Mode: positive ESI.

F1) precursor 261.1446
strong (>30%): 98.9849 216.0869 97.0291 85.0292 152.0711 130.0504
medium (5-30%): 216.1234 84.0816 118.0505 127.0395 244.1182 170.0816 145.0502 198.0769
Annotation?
Ion formula probably C11H21N2O5+. (p = 0.78). Retention 3.3 min.

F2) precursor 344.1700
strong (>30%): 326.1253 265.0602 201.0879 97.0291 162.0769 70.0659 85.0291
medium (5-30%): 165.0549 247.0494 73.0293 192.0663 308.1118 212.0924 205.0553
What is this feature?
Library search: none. No formula scored well. Low-mass fragments fit 162.0769 C6H12NO4+, 97.0291 C5H5O2+, 85.0291 C4H5O2+, 73.0293 C3H5O2+, 70.0659 C4H8N+. Retention 3.3 min.

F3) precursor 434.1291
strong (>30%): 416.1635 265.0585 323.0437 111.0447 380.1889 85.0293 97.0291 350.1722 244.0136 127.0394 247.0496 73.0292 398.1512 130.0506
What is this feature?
Fragment formulas: 127.0394 C6H7O3+, 111.0447 C6H7O2+, 97.0291 C5H5O2+, 85.0293 C4H5O2+, 73.0292 C3H5O2+. Ion formula probably C17H24NO12+. (p = 0.56). Retention 3.3 min.

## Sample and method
Source given for the study: cereal vinegar sediment (food)
Mass spectrometer: Q Exactive HF-X
Study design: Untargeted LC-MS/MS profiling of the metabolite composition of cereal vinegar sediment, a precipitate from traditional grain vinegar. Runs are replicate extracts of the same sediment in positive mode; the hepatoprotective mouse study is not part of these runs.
This injection: material: cereal vinegar sediment; method: positive mode, HSS T3, Q Exactive HF-X; extract: 80% methanol
Project: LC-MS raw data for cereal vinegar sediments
